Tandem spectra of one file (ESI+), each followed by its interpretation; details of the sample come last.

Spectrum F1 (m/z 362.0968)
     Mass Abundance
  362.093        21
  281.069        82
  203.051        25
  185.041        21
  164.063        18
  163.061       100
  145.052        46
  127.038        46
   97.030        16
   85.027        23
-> No confident formula. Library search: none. It comes off at 0.3 min.

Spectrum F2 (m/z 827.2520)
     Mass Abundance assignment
  697.236        12
  686.781         9
  505.112         9
  426.125        12
  425.125       100
  410.092        20
  397.088        12
  395.077        20
  171.112        13
  147.064         9 C6H11O4+
-> Tentatively Nobiletin, COc1ccc(-c2cc(=O)c3c(OC)c(OC)c(OC)c(OC)c3o2)cc1OC or a related isomer (C21H22O8, [2M+Na]+). Likely class: Flavonoids. This ion alone may not settle the call. Confidence 0.61. It comes off at 5.3 min.

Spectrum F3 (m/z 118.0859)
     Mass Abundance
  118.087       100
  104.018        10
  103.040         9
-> Best ion formula, uncertain: C5H12NO2+. A better scan would help confirm this. It comes off at 5.8 min.

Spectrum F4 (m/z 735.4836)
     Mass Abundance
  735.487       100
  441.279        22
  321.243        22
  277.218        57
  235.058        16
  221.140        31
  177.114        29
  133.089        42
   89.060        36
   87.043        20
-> Best ion formula, uncertain: C38H71O13+. A better scan would help confirm this. It comes off at 7.8 min.

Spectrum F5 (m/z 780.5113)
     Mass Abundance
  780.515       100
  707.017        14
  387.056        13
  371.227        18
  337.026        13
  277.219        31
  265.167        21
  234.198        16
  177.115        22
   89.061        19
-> Low-mass fragments fit 89.061 C4H9O2+. No confident formula. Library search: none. It comes off at 8.2 min.

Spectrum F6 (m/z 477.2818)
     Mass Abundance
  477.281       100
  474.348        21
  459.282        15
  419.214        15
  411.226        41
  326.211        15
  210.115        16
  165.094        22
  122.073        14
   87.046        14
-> No confident formula. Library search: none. It comes off at 8.5 min.

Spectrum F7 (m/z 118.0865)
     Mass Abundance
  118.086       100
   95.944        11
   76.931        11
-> Best ion formula, uncertain: C5H12NO2+. A better scan would help confirm this. It comes off at 9.5 min.

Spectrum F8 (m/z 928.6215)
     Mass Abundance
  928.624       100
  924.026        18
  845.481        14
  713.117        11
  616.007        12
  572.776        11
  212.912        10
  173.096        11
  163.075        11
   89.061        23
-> Low-mass fragments fit 89.061 C4H9O2+. No confident formula. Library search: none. It comes off at 10.5 min.

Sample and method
Organism: Citrus sinensis
Instrument: maXis 4G
Material: leaf
Extract: ethanol (100%)
Title: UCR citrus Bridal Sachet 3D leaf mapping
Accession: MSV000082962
